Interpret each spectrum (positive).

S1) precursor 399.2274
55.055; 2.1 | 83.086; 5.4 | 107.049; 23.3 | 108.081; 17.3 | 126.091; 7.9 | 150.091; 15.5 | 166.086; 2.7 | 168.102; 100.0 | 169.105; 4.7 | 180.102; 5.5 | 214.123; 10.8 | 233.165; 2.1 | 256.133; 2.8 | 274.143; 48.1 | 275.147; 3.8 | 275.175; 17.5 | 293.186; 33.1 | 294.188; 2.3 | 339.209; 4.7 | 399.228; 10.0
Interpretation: C23H31N2O4+; most likely C23H30N2O4 as [M+H]+. No structure assigned. Estimated probability 0.84. It comes off at 4.6 min.
Annotated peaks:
m/z 83.086 C6H11+
m/z 107.049 C7H7O+
m/z 108.081 C7H10N+
m/z 126.091 C7H12NO+
m/z 150.091 C9H12NO+
m/z 168.102 C9H14NO2+
m/z 180.102 C10H14NO2+
m/z 214.123 C14H16NO+
m/z 274.143 C16H20NO3+
m/z 275.175 C16H23N2O2+
m/z 293.186 C16H25N2O3+
m/z 399.228 C23H31N2O4+ (precursor)

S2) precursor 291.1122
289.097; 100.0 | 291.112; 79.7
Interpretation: Tentative composition C18H15N2O2+. This scan alone may not settle the call. It comes off at 4.4 min.

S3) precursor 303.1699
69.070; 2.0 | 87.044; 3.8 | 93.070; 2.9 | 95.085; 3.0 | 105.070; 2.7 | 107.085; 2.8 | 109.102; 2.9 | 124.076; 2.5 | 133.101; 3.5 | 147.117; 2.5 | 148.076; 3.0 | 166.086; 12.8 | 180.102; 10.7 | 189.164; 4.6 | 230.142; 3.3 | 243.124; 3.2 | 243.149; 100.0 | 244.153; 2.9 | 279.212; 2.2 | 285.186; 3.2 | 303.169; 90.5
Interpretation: [M+H]+ of C17H22N2O3; a weak lead is CCC1=C(C)C(=O)NC1=Cc1[nH]c(C)c(CCC(=O)O)c1C or something close to it. Likely class: Tetrapyrroles and derivatives. Estimated probability 0.51. It comes off at 4.5 min.
Chance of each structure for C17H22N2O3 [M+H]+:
0.29 CCC1=C(C)C(=O)NC1=Cc1[nH]c(C)c(CCC(=O)O)c1C
0.05 CCC1=C(CC)C(=Cc2[nH]cc(CCC(=O)O)c2C)NC1=O
0.04 CCC1=C(C)C(=O)NC1=Cc1cc(C)c(CCCC(=O)O)[nH]1
0.62 none of these
Annotated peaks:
m/z 166.086 C9H12NO2+
m/z 180.102 C10H14NO2+
m/z 189.164 C14H21+
m/z 243.149 C15H19N2O+ (C2H4O2 lost)
m/z 303.169 C17H23N2O3+ (precursor)

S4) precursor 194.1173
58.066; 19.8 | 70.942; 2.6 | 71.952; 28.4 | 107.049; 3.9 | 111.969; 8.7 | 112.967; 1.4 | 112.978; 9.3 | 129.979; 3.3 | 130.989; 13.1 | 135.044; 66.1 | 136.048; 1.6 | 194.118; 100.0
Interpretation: C11H16NO2+; most likely C11H16NO2 as [M]+. No structure assigned. Estimated probability 0.81. It comes off at 4.7 min.
Chance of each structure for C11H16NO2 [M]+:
0.48 (4-carboxyphenyl)methyl-trimethylazanium, C[N+](C)(C)Cc1ccc(C(=O)O)cc1
0.03 (3-carboxyphenyl)methyl-trimethylazanium, C[N+](C)(C)Cc1cccc(C(=O)O)c1
0.49 none of these
Annotated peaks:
m/z 58.066 C3H8N+
m/z 107.049 C7H7O+ (C4H9NO lost)
m/z 135.044 C8H7O2+ (C3H9N lost)
m/z 194.118 C11H16NO2+ (precursor)

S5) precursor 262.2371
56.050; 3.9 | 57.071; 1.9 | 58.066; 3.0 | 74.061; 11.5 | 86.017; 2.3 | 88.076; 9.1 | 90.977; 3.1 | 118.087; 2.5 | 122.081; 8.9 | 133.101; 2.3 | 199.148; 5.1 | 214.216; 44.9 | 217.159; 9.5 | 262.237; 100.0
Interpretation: [M+H]+ of C14H31NO3; a weak lead is N,N-bis(2-hydroxyethyl)decan-1-amine oxide, CCCCCCCCCC[N+]([O-])(CCO)CCO or something close to it. Estimated probability 0.63. It comes off at 4.4 min.
Chance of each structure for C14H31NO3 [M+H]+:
0.63 N,N-bis(2-hydroxyethyl)decan-1-amine oxide, CCCCCCCCCC[N+]([O-])(CCO)CCO
0.37 none of these
Annotated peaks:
m/z 56.050 C3H6N+
m/z 57.071 C4H9+
m/z 58.066 C3H8N+
m/z 74.061 C3H8NO+
m/z 88.076 C4H10NO+
m/z 118.087 C5H12NO2+
m/z 122.081 C4H12NO3+
m/z 133.101 C10H13+
m/z 214.216 C13H28NO+ (CH4O2 lost)
m/z 262.237 C14H32NO3+ (precursor)

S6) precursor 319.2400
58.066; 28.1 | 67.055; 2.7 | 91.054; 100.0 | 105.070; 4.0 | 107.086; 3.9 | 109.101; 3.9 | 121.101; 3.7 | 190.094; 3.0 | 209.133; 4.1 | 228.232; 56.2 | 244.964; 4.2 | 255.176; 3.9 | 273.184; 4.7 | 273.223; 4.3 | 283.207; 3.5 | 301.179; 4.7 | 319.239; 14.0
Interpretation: By mass alone: 91.054 C7H7+, 58.066 C3H8N+. It comes off at 4.4 min.

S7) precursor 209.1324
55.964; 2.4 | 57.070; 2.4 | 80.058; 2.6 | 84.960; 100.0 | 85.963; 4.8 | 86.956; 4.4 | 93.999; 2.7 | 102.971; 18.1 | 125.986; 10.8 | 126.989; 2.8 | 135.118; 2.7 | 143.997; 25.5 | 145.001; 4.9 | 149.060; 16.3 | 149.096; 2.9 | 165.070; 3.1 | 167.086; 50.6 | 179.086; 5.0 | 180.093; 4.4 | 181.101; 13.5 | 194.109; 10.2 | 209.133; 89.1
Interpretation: Ion formula C16H17+; adduct and structure open. May be an in-source fragment. Some main peaks are unassigned, so the spectrum may be mixed. It comes off at 4.5 min.

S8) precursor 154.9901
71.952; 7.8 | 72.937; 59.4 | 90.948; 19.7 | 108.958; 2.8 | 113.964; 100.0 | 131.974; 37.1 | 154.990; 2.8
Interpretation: Reads as inorganic or metal-containing ion. Estimated probability 0.80. It comes off at 4.5 min.

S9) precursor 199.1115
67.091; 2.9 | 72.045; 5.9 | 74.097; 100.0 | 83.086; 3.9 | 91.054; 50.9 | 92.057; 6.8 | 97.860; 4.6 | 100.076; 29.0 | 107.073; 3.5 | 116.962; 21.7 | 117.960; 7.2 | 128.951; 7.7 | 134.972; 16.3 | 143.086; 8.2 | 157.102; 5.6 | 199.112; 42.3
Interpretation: Ion formula C14H15O+; adduct and structure open. This scan alone may not settle the call. Some main peaks are unassigned, so the spectrum may be mixed. It comes off at 4.4 min.

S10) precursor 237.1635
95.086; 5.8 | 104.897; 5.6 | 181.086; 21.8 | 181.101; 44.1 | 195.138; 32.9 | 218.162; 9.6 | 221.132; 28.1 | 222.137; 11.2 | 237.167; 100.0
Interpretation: Precursor loses C4H8 to 181.101. By mass alone: 95.086 C7H11+. It comes off at 4.6 min.

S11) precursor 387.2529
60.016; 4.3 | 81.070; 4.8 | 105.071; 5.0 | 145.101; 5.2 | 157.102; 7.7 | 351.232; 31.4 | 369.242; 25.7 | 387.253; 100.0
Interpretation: Tentatively Bufalin, CC12CCC(O)CC1CCC1C2CCC2(C)C(c3ccc(=O)oc3)CCC12O (C24H34O4, [M+H]+). Likely class: Steroids and steroid derivatives. Estimated probability 0.50. It comes off at 4.5 min.
Chance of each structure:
0.50 Bufalin, CC12CCC(O)CC1CCC1C2CCC2(C)C(c3ccc(=O)oc3)CCC12O as [M+H]+
0.07 3alpha,12alpha-Dihydroxy-6-oxo-5beta-chol-7-en-24-oic Acid, CC(CCC(=O)O)C1CCC2C3=CC(=O)C4CC(O)CCC4(C)C3CC(O)C21C as [M+H-H2O]+
0.03 2beta,3beta-Dihydroxy-6-oxo-5alpha-chol-7-en-24-oic acid, CC(CCC(=O)O)C1CCC2C3=CC(=O)C4CC(O)C(O)CC4(C)C3CCC21C as [M+H-H2O]+
0.40 none of these
Annotated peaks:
m/z 81.070 C6H9+
m/z 145.101 C11H13+
m/z 351.232 C24H31O2+ (2 H2O lost)
m/z 369.242 C24H33O3+ (H2O lost)
m/z 387.253 C24H35O4+ (precursor)

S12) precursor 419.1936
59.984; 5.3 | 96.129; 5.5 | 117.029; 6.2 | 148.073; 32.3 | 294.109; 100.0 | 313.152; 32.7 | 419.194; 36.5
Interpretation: C23H28N2NaO4+; most likely C23H28N2O4 as [M+Na]+. No structure assigned. Estimated probability 0.79. It comes off at 4.5 min.
Annotated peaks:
m/z 117.029 C3H5N2O3+
m/z 148.073 C7H11NNaO+
m/z 294.109 C16H17NNaO3+
m/z 313.152 C16H22N2NaO3+
m/z 419.194 C23H28N2NaO4+ (precursor)

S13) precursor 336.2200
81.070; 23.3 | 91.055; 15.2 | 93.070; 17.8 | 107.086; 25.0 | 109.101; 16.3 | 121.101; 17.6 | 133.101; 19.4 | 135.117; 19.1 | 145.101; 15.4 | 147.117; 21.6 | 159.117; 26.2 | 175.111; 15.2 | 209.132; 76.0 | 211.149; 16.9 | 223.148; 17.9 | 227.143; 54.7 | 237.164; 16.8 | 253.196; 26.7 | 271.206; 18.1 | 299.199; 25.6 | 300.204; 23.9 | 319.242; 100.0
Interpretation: Probably not a sample metabolite as such: calcium adduct ion, CaC18H34NO2+. Estimated probability 0.53. It comes off at 4.4 min.

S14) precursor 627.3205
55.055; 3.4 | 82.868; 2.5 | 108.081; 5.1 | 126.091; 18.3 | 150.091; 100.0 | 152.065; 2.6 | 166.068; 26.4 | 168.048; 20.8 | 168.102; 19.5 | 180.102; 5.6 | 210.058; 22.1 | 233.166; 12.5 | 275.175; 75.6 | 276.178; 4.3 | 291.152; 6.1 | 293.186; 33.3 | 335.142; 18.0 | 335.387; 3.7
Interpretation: Tentative composition C33H47N4O6S+. Estimated probability 0.81. It comes off at 4.6 min.
Annotated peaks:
m/z 108.081 C7H10N+
m/z 126.091 C7H12NO+
m/z 150.091 C9H12NO+
m/z 166.068 C9H12NS+
m/z 168.048 C8H10NOS+
m/z 168.102 C9H14NO2+
m/z 180.102 C10H14NO2+
m/z 210.058 C10H12NO2S+
m/z 233.166 C14H21N2O+
m/z 275.175 C16H23N2O2+
m/z 291.152 C16H23N2OS+
m/z 293.186 C16H25N2O3+

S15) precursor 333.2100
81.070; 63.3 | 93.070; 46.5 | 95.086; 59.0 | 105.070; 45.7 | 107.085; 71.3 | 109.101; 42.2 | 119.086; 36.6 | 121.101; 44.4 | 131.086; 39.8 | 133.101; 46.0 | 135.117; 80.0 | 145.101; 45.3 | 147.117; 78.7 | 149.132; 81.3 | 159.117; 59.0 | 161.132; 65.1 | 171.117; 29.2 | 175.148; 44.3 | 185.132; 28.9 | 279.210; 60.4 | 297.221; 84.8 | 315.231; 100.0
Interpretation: By mass alone: 171.117 C13H15+, 161.132 C12H17+, 159.117 C12H15+, 149.132 C11H17+, 147.117 C11H15+, 145.101 C11H13+, 135.117 C10H15+, 133.101 C10H13+, 131.086 C10H11+, 121.101 C9H13+, 119.086 C9H11+, 109.101 C8H13+, 107.085 C8H11+, 105.070 C8H9+, 95.086 C7H11+, 93.070 C7H9+, 81.070 C6H9+. It comes off at 4.3 min.

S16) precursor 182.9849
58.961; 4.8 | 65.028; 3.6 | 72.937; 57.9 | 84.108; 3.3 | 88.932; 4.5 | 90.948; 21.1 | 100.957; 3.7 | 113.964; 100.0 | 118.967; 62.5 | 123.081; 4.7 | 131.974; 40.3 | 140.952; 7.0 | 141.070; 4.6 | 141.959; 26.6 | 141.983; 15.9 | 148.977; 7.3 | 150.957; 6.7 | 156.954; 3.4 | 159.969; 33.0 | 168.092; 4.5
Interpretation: Reads as inorganic or metal-containing ion. Estimated probability 0.80. It comes off at 4.5 min.

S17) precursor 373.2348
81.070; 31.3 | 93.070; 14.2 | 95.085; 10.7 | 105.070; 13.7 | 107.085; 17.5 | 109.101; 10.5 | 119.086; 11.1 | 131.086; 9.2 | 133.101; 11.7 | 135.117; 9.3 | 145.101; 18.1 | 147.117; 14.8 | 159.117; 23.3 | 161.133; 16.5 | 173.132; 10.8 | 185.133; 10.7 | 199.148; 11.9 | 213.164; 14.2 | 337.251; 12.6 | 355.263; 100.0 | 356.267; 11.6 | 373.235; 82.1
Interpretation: Tentative composition C21H34NaO4+. Estimated probability 0.50. It comes off at 4.3 min.
Chance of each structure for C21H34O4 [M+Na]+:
0.38 Tetrahydrocorticosterone, CC12CC(O)C3C(CCC4CC(O)CCC43C)C1CCC2C(=O)CO
0.62 none of these
Annotated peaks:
m/z 81.070 C6H9+
m/z 93.070 C7H9+
m/z 95.085 C7H11+
m/z 105.070 C8H9+
m/z 107.085 C8H11+
m/z 109.101 C8H13+
m/z 119.086 C9H11+
m/z 131.086 C10H11+
m/z 133.101 C10H13+
m/z 135.117 C10H15+
m/z 145.101 C11H13+
m/z 147.117 C11H15+
m/z 159.117 C12H15+
m/z 161.133 C12H17+
m/z 173.132 C13H17+
m/z 185.133 C14H17+
m/z 199.148 C15H19+
m/z 213.164 C16H21+
m/z 373.235 C21H34NaO4+ (precursor)

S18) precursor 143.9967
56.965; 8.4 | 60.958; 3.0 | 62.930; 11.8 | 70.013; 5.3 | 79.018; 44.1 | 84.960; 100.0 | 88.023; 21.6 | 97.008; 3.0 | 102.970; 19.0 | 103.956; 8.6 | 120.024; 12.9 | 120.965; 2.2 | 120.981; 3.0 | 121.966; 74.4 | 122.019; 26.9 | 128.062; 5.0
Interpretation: Reads as inorganic or metal-containing ion. This scan alone may not settle the call. Estimated probability 0.78. It comes off at 4.6 min.

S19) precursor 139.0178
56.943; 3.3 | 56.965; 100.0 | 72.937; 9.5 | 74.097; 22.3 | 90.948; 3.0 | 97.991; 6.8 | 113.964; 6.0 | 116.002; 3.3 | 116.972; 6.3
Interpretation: Reads as inorganic or metal-containing ion. Estimated probability 0.80. It comes off at 4.4 min.

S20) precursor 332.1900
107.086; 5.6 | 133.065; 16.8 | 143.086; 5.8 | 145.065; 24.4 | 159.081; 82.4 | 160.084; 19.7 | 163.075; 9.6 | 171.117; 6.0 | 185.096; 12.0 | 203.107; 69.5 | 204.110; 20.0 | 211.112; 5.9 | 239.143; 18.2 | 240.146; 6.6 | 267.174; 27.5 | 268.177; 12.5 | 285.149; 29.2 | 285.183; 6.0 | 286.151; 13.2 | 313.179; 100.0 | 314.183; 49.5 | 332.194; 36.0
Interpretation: Probably not a sample metabolite as such: calcium adduct ion, CaC18H30NO2+. Estimated probability 0.54. It comes off at 4.6 min.

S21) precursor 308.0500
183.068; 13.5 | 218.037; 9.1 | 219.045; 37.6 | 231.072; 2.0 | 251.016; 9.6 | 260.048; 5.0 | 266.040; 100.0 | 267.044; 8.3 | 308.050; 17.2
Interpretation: Precursor loses C2H2O to 266.040. Ranked ion formulas (unconfirmed): C15H15ClNO2S+ (score 0.81, explains 87%). If right, neutral C15H14ClNO2S, [M+H]+. Under C15H15ClNO2S+: peaks explained: 266.040 C13H13ClNOS+, 260.048 C14H11ClNO2+, 218.037 C12H9ClNO+. It comes off at 4.5 min.

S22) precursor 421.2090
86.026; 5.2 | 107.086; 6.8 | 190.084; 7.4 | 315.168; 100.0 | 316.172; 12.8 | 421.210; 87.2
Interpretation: C23H30N2NaO4+; most likely C23H30N2O4 as [M+Na]+. No structure assigned. Estimated probability 0.75. It comes off at 4.6 min.
Annotated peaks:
m/z 107.086 C8H11+
m/z 190.084 C9H13NNaO2+
m/z 315.168 C16H24N2NaO3+
m/z 421.210 C23H30N2NaO4+ (precursor)

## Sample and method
Source: Rattus norvegicus
MS platform: Q Exactive
Preparation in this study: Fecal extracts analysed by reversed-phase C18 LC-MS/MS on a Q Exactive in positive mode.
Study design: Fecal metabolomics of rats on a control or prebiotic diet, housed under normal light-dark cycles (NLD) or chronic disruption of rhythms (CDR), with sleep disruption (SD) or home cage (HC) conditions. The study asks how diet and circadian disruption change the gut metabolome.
Run details: material: feces; treatment: control diet; setting: normal light-dark cycle
Dataset: ONR Primary - Rat - fecal
